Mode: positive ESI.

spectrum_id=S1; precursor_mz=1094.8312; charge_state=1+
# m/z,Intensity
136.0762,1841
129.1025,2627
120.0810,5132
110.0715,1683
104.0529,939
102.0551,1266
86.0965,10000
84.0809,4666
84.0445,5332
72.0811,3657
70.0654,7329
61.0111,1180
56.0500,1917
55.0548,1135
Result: Low-mass fragments fit 136.0762 C8H10NO+, 129.1025 C6H13N2O+, 120.0810 C8H10N+, 110.0715 C5H8N3+, 102.0551 C4H8NO2+, 86.0965 C5H12N+, 84.0809 C5H10N+, 84.0445 C4H6NO+, 72.0811 C4H10N+, 70.0654 C4H8N+, 56.0500 C3H6N+, 55.0548 C4H7+. Retention 3.8 min.

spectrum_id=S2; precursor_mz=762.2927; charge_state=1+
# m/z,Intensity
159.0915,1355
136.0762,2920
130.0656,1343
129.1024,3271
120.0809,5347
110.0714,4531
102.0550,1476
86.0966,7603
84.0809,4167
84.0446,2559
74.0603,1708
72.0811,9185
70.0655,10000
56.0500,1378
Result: Low-mass fragments fit 159.0915 C10H11N2+, 136.0762 C8H10NO+, 130.0656 C9H8N+, 129.1024 C6H13N2O+, 120.0809 C8H10N+, 110.0714 C5H8N3+, 102.0550 C4H8NO2+, 86.0966 C5H12N+, 84.0809 C5H10N+, 84.0446 C4H6NO+, 74.0603 C3H8NO+, 72.0811 C4H10N+, 70.0655 C4H8N+, 56.0500 C3H6N+. Retention 3.9 min.

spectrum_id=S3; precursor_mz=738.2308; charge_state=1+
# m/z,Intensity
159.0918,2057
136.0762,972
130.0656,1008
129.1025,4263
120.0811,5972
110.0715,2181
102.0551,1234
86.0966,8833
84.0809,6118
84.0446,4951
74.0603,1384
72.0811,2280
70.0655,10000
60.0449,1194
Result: Low-mass fragments fit 159.0918 C10H11N2+, 136.0762 C8H10NO+, 130.0656 C9H8N+, 129.1025 C6H13N2O+, 120.0811 C8H10N+, 110.0715 C5H8N3+, 102.0551 C4H8NO2+, 86.0966 C5H12N+, 84.0809 C5H10N+, 84.0446 C4H6NO+, 74.0603 C3H8NO+, 72.0811 C4H10N+, 70.0655 C4H8N+, 60.0449 C2H6NO+. Retention 4.6 min.

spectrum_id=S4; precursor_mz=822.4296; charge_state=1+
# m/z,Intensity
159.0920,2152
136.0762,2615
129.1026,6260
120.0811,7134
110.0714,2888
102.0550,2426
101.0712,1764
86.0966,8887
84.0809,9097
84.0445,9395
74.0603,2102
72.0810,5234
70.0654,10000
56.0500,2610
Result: Low-mass fragments fit 159.0920 C10H11N2+, 136.0762 C8H10NO+, 129.1026 C6H13N2O+, 120.0811 C8H10N+, 110.0714 C5H8N3+, 102.0550 C4H8NO2+, 101.0712 C4H9N2O+, 86.0966 C5H12N+, 84.0809 C5H10N+, 84.0445 C4H6NO+, 74.0603 C3H8NO+, 72.0810 C4H10N+, 70.0654 C4H8N+, 56.0500 C3H6N+. Retention 4.2 min.

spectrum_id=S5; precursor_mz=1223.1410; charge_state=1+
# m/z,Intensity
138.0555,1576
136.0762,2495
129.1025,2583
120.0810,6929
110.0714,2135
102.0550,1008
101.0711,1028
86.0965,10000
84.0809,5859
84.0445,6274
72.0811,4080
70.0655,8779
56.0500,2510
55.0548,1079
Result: Low-mass fragments fit 138.0555 C7H8NO2+, 136.0762 C8H10NO+, 129.1025 C6H13N2O+, 120.0810 C8H10N+, 110.0714 C5H8N3+, 102.0550 C4H8NO2+, 101.0711 C4H9N2O+, 86.0965 C5H12N+, 84.0809 C5H10N+, 84.0445 C4H6NO+, 72.0811 C4H10N+, 70.0655 C4H8N+, 56.0500 C3H6N+, 55.0548 C4H7+. Retention 4.1 min.

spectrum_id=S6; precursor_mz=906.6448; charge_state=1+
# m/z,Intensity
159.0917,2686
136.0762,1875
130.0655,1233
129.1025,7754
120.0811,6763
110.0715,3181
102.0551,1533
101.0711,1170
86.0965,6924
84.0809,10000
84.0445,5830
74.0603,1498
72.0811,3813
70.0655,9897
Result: Low-mass fragments fit 159.0917 C10H11N2+, 136.0762 C8H10NO+, 130.0655 C9H8N+, 129.1025 C6H13N2O+, 120.0811 C8H10N+, 110.0715 C5H8N3+, 102.0551 C4H8NO2+, 101.0711 C4H9N2O+, 86.0965 C5H12N+, 84.0809 C5H10N+, 84.0445 C4H6NO+, 74.0603 C3H8NO+, 72.0811 C4H10N+, 70.0655 C4H8N+. Retention 4.6 min.

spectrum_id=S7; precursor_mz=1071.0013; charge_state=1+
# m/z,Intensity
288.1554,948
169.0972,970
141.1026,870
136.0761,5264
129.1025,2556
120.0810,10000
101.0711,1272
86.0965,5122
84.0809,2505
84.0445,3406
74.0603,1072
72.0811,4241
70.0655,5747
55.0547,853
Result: Low-mass fragments fit 169.0972 C8H13N2O2+, 141.1026 C7H13N2O+, 136.0761 C8H10NO+, 129.1025 C6H13N2O+, 120.0810 C8H10N+, 101.0711 C4H9N2O+, 86.0965 C5H12N+, 84.0809 C5H10N+, 84.0445 C4H6NO+, 74.0603 C3H8NO+, 72.0811 C4H10N+, 70.0655 C4H8N+, 55.0547 C4H7+. Retention 4.6 min.

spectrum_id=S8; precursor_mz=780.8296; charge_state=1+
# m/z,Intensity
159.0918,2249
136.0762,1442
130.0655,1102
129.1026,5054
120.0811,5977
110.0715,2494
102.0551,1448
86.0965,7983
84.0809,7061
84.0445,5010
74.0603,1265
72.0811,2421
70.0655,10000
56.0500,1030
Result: Low-mass fragments fit 159.0918 C10H11N2+, 136.0762 C8H10NO+, 130.0655 C9H8N+, 129.1026 C6H13N2O+, 120.0811 C8H10N+, 110.0715 C5H8N3+, 102.0551 C4H8NO2+, 86.0965 C5H12N+, 84.0809 C5H10N+, 84.0445 C4H6NO+, 74.0603 C3H8NO+, 72.0811 C4H10N+, 70.0655 C4H8N+, 56.0500 C3H6N+. Retention 4.4 min.

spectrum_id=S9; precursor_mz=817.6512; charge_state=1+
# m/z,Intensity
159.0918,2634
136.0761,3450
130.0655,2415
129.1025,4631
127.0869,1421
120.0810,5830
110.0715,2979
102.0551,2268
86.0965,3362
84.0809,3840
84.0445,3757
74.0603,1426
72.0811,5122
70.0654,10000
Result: Low-mass fragments fit 159.0918 C10H11N2+, 136.0761 C8H10NO+, 130.0655 C9H8N+, 129.1025 C6H13N2O+, 127.0869 C6H11N2O+, 120.0810 C8H10N+, 110.0715 C5H8N3+, 102.0551 C4H8NO2+, 86.0965 C5H12N+, 84.0809 C5H10N+, 84.0445 C4H6NO+, 74.0603 C3H8NO+, 72.0811 C4H10N+, 70.0654 C4H8N+. Retention 3.8 min.

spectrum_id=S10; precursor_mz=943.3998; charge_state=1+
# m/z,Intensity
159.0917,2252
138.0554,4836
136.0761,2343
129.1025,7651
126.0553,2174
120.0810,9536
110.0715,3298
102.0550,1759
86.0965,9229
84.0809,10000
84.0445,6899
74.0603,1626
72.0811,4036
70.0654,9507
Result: Low-mass fragments fit 159.0917 C10H11N2+, 138.0554 C7H8NO2+, 136.0761 C8H10NO+, 129.1025 C6H13N2O+, 126.0553 C6H8NO2+, 120.0810 C8H10N+, 110.0715 C5H8N3+, 102.0550 C4H8NO2+, 86.0965 C5H12N+, 84.0809 C5H10N+, 84.0445 C4H6NO+, 74.0603 C3H8NO+, 72.0811 C4H10N+, 70.0654 C4H8N+. Retention 4.3 min.

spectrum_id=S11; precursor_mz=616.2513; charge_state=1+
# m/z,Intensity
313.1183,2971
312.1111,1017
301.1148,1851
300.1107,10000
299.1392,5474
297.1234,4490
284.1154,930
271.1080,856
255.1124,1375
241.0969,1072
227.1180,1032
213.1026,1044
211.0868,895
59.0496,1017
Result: Low-mass fragments fit 59.0496 C3H7O+. Retention 4.2 min.

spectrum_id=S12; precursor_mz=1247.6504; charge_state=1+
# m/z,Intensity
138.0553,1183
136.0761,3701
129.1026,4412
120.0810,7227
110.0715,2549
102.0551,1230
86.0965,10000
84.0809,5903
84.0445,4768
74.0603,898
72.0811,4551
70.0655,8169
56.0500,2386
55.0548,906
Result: Low-mass fragments fit 138.0553 C7H8NO2+, 136.0761 C8H10NO+, 129.1026 C6H13N2O+, 120.0810 C8H10N+, 110.0715 C5H8N3+, 102.0551 C4H8NO2+, 86.0965 C5H12N+, 84.0809 C5H10N+, 84.0445 C4H6NO+, 74.0603 C3H8NO+, 72.0811 C4H10N+, 70.0655 C4H8N+, 56.0500 C3H6N+, 55.0548 C4H7+. Retention 4.1 min.

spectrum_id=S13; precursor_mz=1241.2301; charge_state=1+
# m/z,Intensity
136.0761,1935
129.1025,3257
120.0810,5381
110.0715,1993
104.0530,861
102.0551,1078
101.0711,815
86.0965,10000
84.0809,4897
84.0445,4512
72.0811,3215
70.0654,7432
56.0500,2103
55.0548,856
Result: Low-mass fragments fit 136.0761 C8H10NO+, 129.1025 C6H13N2O+, 120.0810 C8H10N+, 110.0715 C5H8N3+, 102.0551 C4H8NO2+, 101.0711 C4H9N2O+, 86.0965 C5H12N+, 84.0809 C5H10N+, 84.0445 C4H6NO+, 72.0811 C4H10N+, 70.0654 C4H8N+, 56.0500 C3H6N+, 55.0548 C4H7+. Retention 4.0 min.

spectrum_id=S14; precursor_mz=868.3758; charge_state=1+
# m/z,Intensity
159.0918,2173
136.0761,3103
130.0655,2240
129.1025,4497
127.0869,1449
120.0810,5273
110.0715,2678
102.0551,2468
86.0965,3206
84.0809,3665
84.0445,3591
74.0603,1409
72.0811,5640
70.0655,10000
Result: Low-mass fragments fit 159.0918 C10H11N2+, 136.0761 C8H10NO+, 130.0655 C9H8N+, 129.1025 C6H13N2O+, 127.0869 C6H11N2O+, 120.0810 C8H10N+, 110.0715 C5H8N3+, 102.0551 C4H8NO2+, 86.0965 C5H12N+, 84.0809 C5H10N+, 84.0445 C4H6NO+, 74.0603 C3H8NO+, 72.0811 C4H10N+, 70.0655 C4H8N+. Retention 3.8 min.

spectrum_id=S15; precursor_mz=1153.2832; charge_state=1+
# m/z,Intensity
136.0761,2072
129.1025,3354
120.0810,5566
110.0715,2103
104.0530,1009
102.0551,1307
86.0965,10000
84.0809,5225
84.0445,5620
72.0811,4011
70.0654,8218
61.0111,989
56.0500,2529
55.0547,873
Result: Low-mass fragments fit 136.0761 C8H10NO+, 129.1025 C6H13N2O+, 120.0810 C8H10N+, 110.0715 C5H8N3+, 102.0551 C4H8NO2+, 86.0965 C5H12N+, 84.0809 C5H10N+, 84.0445 C4H6NO+, 72.0811 C4H10N+, 70.0654 C4H8N+, 56.0500 C3H6N+, 55.0547 C4H7+. Retention 3.8 min.

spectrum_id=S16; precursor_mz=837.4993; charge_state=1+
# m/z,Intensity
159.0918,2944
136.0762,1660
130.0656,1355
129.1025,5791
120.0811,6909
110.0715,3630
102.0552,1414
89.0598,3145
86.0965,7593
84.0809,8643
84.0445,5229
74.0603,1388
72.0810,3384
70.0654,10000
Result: Low-mass fragments fit 159.0918 C10H11N2+, 136.0762 C8H10NO+, 130.0656 C9H8N+, 129.1025 C6H13N2O+, 120.0811 C8H10N+, 110.0715 C5H8N3+, 102.0552 C4H8NO2+, 89.0598 C4H9O2+, 86.0965 C5H12N+, 84.0809 C5H10N+, 84.0445 C4H6NO+, 74.0603 C3H8NO+, 72.0810 C4H10N+, 70.0654 C4H8N+. Retention 4.6 min.

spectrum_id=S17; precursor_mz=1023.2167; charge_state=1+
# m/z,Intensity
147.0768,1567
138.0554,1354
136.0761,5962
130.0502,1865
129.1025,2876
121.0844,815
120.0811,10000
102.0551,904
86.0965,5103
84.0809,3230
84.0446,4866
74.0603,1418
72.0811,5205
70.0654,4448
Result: Low-mass fragments fit 147.0768 C5H11N2O3+, 138.0554 C7H8NO2+, 136.0761 C8H10NO+, 130.0502 C5H8NO3+, 129.1025 C6H13N2O+, 120.0811 C8H10N+, 102.0551 C4H8NO2+, 86.0965 C5H12N+, 84.0809 C5H10N+, 84.0446 C4H6NO+, 74.0603 C3H8NO+, 72.0811 C4H10N+, 70.0654 C4H8N+. Retention 4.9 min.

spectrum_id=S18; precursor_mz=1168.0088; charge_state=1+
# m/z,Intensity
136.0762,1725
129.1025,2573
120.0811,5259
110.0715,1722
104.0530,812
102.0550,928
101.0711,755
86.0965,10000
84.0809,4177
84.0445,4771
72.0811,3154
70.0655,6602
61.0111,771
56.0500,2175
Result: Low-mass fragments fit 136.0762 C8H10NO+, 129.1025 C6H13N2O+, 120.0811 C8H10N+, 110.0715 C5H8N3+, 102.0550 C4H8NO2+, 101.0711 C4H9N2O+, 86.0965 C5H12N+, 84.0809 C5H10N+, 84.0445 C4H6NO+, 72.0811 C4H10N+, 70.0655 C4H8N+, 56.0500 C3H6N+. Retention 4.1 min.

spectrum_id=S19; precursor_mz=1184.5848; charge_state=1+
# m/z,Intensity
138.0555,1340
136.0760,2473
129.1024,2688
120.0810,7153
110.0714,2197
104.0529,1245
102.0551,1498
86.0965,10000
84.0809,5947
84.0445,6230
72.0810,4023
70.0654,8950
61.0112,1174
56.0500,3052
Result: Low-mass fragments fit 138.0555 C7H8NO2+, 136.0760 C8H10NO+, 129.1024 C6H13N2O+, 120.0810 C8H10N+, 110.0714 C5H8N3+, 102.0551 C4H8NO2+, 86.0965 C5H12N+, 84.0809 C5H10N+, 84.0445 C4H6NO+, 72.0810 C4H10N+, 70.0654 C4H8N+, 56.0500 C3H6N+. Retention 3.9 min.

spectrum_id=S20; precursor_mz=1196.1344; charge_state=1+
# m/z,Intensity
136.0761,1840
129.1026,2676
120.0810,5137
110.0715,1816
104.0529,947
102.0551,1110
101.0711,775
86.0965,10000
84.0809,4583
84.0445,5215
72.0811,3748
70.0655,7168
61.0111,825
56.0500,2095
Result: Low-mass fragments fit 136.0761 C8H10NO+, 129.1026 C6H13N2O+, 120.0810 C8H10N+, 110.0715 C5H8N3+, 102.0551 C4H8NO2+, 101.0711 C4H9N2O+, 86.0965 C5H12N+, 84.0809 C5H10N+, 84.0445 C4H6NO+, 72.0811 C4H10N+, 70.0655 C4H8N+, 56.0500 C3H6N+. Retention 3.9 min.

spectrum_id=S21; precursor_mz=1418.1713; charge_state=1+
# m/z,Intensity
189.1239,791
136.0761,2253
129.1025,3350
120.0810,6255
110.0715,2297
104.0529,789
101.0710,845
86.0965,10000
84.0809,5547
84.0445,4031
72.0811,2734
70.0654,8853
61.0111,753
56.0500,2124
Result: Low-mass fragments fit 136.0761 C8H10NO+, 129.1025 C6H13N2O+, 120.0810 C8H10N+, 110.0715 C5H8N3+, 101.0710 C4H9N2O+, 86.0965 C5H12N+, 84.0809 C5H10N+, 84.0445 C4H6NO+, 72.0811 C4H10N+, 70.0654 C4H8N+, 56.0500 C3H6N+. Retention 3.9 min.

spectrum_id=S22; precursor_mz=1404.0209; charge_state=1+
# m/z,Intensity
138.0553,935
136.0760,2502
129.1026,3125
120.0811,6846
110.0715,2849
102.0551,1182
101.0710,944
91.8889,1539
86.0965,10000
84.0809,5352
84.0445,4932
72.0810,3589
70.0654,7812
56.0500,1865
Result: Low-mass fragments fit 138.0553 C7H8NO2+, 136.0760 C8H10NO+, 129.1026 C6H13N2O+, 120.0811 C8H10N+, 110.0715 C5H8N3+, 102.0551 C4H8NO2+, 101.0710 C4H9N2O+, 86.0965 C5H12N+, 84.0809 C5H10N+, 84.0445 C4H6NO+, 72.0810 C4H10N+, 70.0654 C4H8N+, 56.0500 C3H6N+. Retention 4.0 min.

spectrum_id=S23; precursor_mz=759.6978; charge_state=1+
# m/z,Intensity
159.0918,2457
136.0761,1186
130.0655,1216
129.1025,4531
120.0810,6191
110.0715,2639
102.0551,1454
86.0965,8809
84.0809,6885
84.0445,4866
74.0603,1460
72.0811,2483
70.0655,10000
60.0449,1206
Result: Ranked ion formulas (unconfirmed): C48H91N2O4+ 0.50. Under C48H91N2O4+: fragments: 159.0918 C10H11N2+, 136.0761 C8H10NO+, 130.0655 C9H8N+, 129.1025 C6H13N2O+, 120.0810 C8H10N+, 102.0551 C4H8NO2+, 86.0965 C5H12N+, 84.0809 C5H10N+, 84.0445 C4H6NO+, 74.0603 C3H8NO+, 72.0811 C4H10N+, 70.0655 C4H8N+, 60.0449 C2H6NO+. Retention 4.3 min.

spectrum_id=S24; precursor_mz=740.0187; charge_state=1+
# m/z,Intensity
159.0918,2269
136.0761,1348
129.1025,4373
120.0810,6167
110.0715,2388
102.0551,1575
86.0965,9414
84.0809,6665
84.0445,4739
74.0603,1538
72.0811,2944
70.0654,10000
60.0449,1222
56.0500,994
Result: Low-mass fragments fit 159.0918 C10H11N2+, 136.0761 C8H10NO+, 129.1025 C6H13N2O+, 120.0810 C8H10N+, 110.0715 C5H8N3+, 102.0551 C4H8NO2+, 86.0965 C5H12N+, 84.0809 C5H10N+, 84.0445 C4H6NO+, 74.0603 C3H8NO+, 72.0811 C4H10N+, 70.0654 C4H8N+, 60.0449 C2H6NO+, 56.0500 C3H6N+. Retention 4.4 min.

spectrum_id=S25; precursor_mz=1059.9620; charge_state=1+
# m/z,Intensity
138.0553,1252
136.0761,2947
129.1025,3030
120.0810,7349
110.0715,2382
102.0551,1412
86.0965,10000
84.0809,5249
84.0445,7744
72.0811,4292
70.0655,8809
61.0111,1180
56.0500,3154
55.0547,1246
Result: Low-mass fragments fit 138.0553 C7H8NO2+, 136.0761 C8H10NO+, 129.1025 C6H13N2O+, 120.0810 C8H10N+, 110.0715 C5H8N3+, 102.0551 C4H8NO2+, 86.0965 C5H12N+, 84.0809 C5H10N+, 84.0445 C4H6NO+, 72.0811 C4H10N+, 70.0655 C4H8N+, 56.0500 C3H6N+, 55.0547 C4H7+. Retention 4.1 min.

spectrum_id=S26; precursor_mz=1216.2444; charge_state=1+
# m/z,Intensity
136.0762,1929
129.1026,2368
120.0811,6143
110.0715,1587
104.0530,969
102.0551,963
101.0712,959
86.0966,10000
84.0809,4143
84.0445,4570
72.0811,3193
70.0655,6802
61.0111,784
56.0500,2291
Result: Low-mass fragments fit 136.0762 C8H10NO+, 129.1026 C6H13N2O+, 120.0811 C8H10N+, 110.0715 C5H8N3+, 102.0551 C4H8NO2+, 101.0712 C4H9N2O+, 86.0966 C5H12N+, 84.0809 C5H10N+, 84.0445 C4H6NO+, 72.0811 C4H10N+, 70.0655 C4H8N+, 56.0500 C3H6N+. Retention 4.1 min.

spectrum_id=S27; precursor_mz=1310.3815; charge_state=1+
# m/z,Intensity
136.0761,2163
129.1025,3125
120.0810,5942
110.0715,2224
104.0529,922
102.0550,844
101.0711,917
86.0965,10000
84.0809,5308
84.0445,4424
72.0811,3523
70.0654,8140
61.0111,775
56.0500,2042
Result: Low-mass fragments fit 136.0761 C8H10NO+, 129.1025 C6H13N2O+, 120.0810 C8H10N+, 110.0715 C5H8N3+, 102.0550 C4H8NO2+, 101.0711 C4H9N2O+, 86.0965 C5H12N+, 84.0809 C5H10N+, 84.0445 C4H6NO+, 72.0811 C4H10N+, 70.0654 C4H8N+, 56.0500 C3H6N+. Retention 3.8 min.

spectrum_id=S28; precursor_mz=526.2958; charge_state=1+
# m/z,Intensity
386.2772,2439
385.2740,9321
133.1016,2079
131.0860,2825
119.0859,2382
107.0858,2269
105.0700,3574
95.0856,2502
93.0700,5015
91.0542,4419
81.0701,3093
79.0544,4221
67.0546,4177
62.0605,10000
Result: Ranked ion formulas (unconfirmed): C34H40NO4+ 0.77. Under C34H40NO4+: assigned ions: 133.1016 C10H13+, 131.0860 C10H11+, 119.0859 C9H11+, 107.0858 C8H11+, 105.0700 C8H9+, 95.0856 C7H11+, 93.0700 C7H9+, 91.0542 C7H7+, 81.0701 C6H9+, 79.0544 C6H7+, 67.0546 C5H7+, 62.0605 C2H8NO+. Retention 5.0 min.

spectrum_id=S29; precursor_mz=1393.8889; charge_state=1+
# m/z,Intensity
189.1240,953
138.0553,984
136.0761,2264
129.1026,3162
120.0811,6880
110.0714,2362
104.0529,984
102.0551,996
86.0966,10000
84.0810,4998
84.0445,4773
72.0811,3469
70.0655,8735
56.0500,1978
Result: Low-mass fragments fit 138.0553 C7H8NO2+, 136.0761 C8H10NO+, 129.1026 C6H13N2O+, 120.0811 C8H10N+, 110.0714 C5H8N3+, 102.0551 C4H8NO2+, 86.0966 C5H12N+, 84.0810 C5H10N+, 84.0445 C4H6NO+, 72.0811 C4H10N+, 70.0655 C4H8N+, 56.0500 C3H6N+. Retention 4.4 min.

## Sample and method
Source: Homo sapiens
Instrument: Q Exactive
Study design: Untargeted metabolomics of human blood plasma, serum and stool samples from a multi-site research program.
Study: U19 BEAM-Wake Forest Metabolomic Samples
